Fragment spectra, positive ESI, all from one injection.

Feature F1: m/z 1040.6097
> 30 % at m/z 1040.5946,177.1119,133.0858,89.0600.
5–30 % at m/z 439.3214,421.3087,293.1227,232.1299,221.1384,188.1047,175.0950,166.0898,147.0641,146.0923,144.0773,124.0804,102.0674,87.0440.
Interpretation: Small ions: 146.0923 C5H12N3O2+, 89.0600 C4H9O2+, 87.0440 C4H7O2+. Possible markers: 89.0600 (polyethylene glycol unit). Retention 3.4 min.

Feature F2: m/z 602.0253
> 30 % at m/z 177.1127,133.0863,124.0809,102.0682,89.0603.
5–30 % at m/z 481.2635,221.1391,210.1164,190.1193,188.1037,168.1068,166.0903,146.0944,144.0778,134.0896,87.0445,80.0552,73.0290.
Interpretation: Small ions: 133.0863 C6H13O3+, 89.0603 C4H9O2+, 87.0445 C4H7O2+, 73.0290 C3H5O2+. Possible markers: 133.0863 (polyethylene glycol unit), 89.0603 (polyethylene glycol unit). Retention 3.6 min.

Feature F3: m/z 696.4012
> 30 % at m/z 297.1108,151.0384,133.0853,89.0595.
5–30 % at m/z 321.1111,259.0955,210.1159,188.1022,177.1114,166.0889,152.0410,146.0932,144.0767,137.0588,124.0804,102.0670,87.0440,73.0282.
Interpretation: Small ions: 144.0767 C5H10N3O2+, 89.0595 C4H9O2+, 87.0440 C4H7O2+, 73.0282 C3H5O2+. Possible markers: 89.0595 (polyethylene glycol unit). Retention 3.5 min.

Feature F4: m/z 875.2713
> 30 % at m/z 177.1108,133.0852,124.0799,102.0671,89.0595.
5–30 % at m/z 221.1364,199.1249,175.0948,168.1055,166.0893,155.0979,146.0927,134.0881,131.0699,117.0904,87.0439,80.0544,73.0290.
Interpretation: Small ions: 146.0927 C5H12N3O2+, 89.0595 C4H9O2+, 87.0439 C4H7O2+, 73.0290 C3H5O2+. Possible markers: 89.0595 (polyethylene glycol unit). Retention 3.3 min.

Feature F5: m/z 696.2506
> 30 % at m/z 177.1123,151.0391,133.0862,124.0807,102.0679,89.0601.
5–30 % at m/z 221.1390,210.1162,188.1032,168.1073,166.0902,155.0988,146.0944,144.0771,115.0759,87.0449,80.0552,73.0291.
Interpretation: Small ions: 144.0771 C5H10N3O2+, 133.0862 C6H13O3+, 115.0759 C6H11O2+, 89.0601 C4H9O2+, 87.0449 C4H7O2+, 73.0291 C3H5O2+. Possible markers: 133.0862 (polyethylene glycol unit), 89.0601 (polyethylene glycol unit). Retention 3.6 min.

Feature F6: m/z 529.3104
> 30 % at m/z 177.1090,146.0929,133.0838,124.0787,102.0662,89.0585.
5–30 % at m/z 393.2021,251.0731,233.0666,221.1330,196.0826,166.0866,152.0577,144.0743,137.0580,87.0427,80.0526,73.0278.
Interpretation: Small ions: 102.0662 C3H8N3O+, 73.0278 C3H5O2+. Retention 3.4 min.

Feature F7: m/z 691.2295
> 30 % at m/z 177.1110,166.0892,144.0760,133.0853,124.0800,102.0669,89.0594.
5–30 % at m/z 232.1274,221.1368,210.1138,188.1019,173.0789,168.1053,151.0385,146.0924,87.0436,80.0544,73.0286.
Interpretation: Small ions: 146.0924 C5H12N3O2+, 89.0594 C4H9O2+, 87.0436 C4H7O2+, 73.0286 C3H5O2+. Possible markers: 89.0594 (polyethylene glycol unit). Retention 3.5 min.

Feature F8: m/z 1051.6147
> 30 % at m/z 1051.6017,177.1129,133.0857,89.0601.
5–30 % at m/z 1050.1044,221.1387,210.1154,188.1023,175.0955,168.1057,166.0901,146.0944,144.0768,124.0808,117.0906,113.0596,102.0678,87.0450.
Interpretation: Small ions: 144.0768 C5H10N3O2+, 89.0601 C4H9O2+. Possible markers: 89.0601 (polyethylene glycol unit). Retention 3.4 min.

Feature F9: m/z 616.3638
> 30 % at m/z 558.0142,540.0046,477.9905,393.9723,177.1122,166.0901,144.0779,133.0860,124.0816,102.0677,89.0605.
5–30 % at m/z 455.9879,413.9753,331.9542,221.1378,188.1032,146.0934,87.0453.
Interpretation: Small ions: 89.0605 C4H9O2+. Possible markers: 89.0605 (polyethylene glycol unit). Retention 3.8 min.

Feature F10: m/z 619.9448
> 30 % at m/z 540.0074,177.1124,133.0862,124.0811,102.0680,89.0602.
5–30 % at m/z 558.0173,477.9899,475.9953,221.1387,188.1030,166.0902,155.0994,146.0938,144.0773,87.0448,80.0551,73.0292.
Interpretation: Small ions: 133.0862 C6H13O3+, 89.0602 C4H9O2+, 87.0448 C4H7O2+, 73.0292 C3H5O2+. Possible markers: 133.0862 (polyethylene glycol unit), 89.0602 (polyethylene glycol unit). Retention 3.4 min.

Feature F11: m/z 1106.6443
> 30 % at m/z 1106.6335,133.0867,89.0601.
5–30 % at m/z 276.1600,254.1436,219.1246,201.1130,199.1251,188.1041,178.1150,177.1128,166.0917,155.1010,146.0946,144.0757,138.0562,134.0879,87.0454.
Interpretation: Small ions: 133.0867 C6H13O3+, 89.0601 C4H9O2+. Possible markers: 133.0867 (polyethylene glycol unit), 89.0601 (polyethylene glycol unit). Retention 3.4 min.

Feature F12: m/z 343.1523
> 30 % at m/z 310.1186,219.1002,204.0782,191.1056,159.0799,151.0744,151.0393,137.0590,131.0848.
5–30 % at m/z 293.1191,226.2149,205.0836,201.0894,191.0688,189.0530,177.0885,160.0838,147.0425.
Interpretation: Tentative composition C20H23O5+. This scan alone may not settle the call. Retention 3.5 min.

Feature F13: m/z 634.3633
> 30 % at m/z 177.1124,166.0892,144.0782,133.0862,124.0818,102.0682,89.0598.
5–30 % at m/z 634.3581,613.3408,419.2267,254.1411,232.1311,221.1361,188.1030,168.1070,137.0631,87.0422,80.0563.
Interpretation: Small ions: 133.0862 C6H13O3+, 89.0598 C4H9O2+. Possible markers: 133.0862 (polyethylene glycol unit), 89.0598 (polyethylene glycol unit). Retention 3.9 min.

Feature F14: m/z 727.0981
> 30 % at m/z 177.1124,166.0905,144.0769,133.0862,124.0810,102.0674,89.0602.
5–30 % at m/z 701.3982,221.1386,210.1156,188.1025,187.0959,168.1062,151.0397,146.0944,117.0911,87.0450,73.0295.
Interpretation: Small ions: 144.0769 C5H10N3O2+, 133.0862 C6H13O3+, 117.0911 C6H13O2+, 89.0602 C4H9O2+. Possible markers: 133.0862 (polyethylene glycol unit), 89.0602 (polyethylene glycol unit). Retention 3.6 min.

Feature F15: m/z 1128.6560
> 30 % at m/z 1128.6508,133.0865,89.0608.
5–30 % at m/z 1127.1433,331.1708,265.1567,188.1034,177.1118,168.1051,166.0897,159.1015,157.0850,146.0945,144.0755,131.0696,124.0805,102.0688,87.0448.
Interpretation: Small ions: 133.0865 C6H13O3+, 87.0448 C4H7O2+. Possible markers: 133.0865 (polyethylene glycol unit). Retention 3.4 min.

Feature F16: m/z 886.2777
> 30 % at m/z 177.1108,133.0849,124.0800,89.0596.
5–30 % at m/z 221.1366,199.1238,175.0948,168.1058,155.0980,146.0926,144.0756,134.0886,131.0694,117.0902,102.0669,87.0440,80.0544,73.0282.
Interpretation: Small ions: 146.0926 C5H12N3O2+, 89.0596 C4H9O2+, 87.0440 C4H7O2+, 73.0282 C3H5O2+. Possible markers: 89.0596 (polyethylene glycol unit). Retention 3.3 min.

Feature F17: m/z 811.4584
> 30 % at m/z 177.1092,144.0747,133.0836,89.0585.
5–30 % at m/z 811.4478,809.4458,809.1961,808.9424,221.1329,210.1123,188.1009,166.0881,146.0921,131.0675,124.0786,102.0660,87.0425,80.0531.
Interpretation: Small ions: 146.0921 C5H12N3O2+, 102.0660 C3H8N3O+. Retention 3.4 min.

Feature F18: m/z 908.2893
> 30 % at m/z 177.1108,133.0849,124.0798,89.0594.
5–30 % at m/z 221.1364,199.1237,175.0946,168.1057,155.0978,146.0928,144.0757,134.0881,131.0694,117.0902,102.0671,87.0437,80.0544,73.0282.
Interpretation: Small ions: 89.0594 C4H9O2+, 87.0437 C4H7O2+, 73.0282 C3H5O2+. Possible markers: 89.0594 (polyethylene glycol unit). Retention 3.3 min.

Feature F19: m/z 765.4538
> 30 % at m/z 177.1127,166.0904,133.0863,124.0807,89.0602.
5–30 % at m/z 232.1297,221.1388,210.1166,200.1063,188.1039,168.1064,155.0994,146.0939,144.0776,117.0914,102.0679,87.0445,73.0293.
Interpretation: Small ions: 133.0863 C6H13O3+, 117.0914 C6H13O2+, 89.0602 C4H9O2+, 87.0445 C4H7O2+, 73.0293 C3H5O2+. Possible markers: 133.0863 (polyethylene glycol unit), 89.0602 (polyethylene glycol unit). Retention 3.6 min.

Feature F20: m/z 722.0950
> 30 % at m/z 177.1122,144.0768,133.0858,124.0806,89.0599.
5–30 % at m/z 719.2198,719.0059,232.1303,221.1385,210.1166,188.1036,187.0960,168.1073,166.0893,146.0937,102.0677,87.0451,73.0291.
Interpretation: Small ions: 144.0768 C5H10N3O2+, 89.0599 C4H9O2+, 73.0291 C3H5O2+. Possible markers: 89.0599 (polyethylene glycol unit). Retention 3.6 min.

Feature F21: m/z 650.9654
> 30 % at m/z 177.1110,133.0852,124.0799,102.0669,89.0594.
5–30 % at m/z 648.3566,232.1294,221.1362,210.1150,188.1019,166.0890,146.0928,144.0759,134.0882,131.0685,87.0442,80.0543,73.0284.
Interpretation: Small ions: 146.0928 C5H12N3O2+, 89.0594 C4H9O2+, 87.0442 C4H7O2+, 73.0284 C3H5O2+. Possible markers: 89.0594 (polyethylene glycol unit). Retention 3.4 min.

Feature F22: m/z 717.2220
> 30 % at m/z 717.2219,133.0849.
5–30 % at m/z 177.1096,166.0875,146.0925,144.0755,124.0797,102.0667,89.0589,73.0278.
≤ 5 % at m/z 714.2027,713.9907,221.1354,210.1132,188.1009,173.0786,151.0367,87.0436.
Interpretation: Small ions: 146.0925 C5H12N3O2+, 87.0436 C4H7O2+, 73.0278 C3H5O2+. Retention 3.5 min.

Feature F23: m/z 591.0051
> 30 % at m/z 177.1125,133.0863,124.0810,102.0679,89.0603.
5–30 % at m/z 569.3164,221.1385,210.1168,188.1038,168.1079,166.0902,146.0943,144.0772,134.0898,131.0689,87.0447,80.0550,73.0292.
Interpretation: Small ions: 133.0863 C6H13O3+, 89.0603 C4H9O2+, 87.0447 C4H7O2+, 73.0292 C3H5O2+. Possible markers: 133.0863 (polyethylene glycol unit), 89.0603 (polyethylene glycol unit). Retention 3.6 min.

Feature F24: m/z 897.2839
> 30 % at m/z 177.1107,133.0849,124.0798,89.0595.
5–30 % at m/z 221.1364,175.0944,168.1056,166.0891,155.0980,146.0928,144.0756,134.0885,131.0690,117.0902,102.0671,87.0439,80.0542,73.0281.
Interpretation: Small ions: 146.0928 C5H12N3O2+, 89.0595 C4H9O2+, 87.0439 C4H7O2+, 73.0281 C3H5O2+. Possible markers: 89.0595 (polyethylene glycol unit). Retention 3.3 min.

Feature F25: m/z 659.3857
> 30 % at m/z 177.1111,133.0854,124.0803,102.0675,89.0595.
5–30 % at m/z 657.3633,657.1949,656.3626,254.1424,221.1379,188.1027 [C7H14N3O3+],166.0892,146.0930 [C5H12N3O2+],144.0767 [C5H10N3O2+],131.0691,87.0436 [C4H7O2+],80.0545,73.0289 [C3H5O2+].
Interpretation: Tentative composition C32H51N8O7+. This spectrum alone may not be enough to confirm it. Estimated probability 0.54. Retention 3.5 min.
Ranked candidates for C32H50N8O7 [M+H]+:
- CC(C)CC(NC(=O)C(Cc1cnc[nH]1)NC(=O)C(N)C(C)C)C(=O)N1CCCC1C(=O)N1CCCC1C(=O)N1CCCC1C(=O)O: 15%
- other: 85%
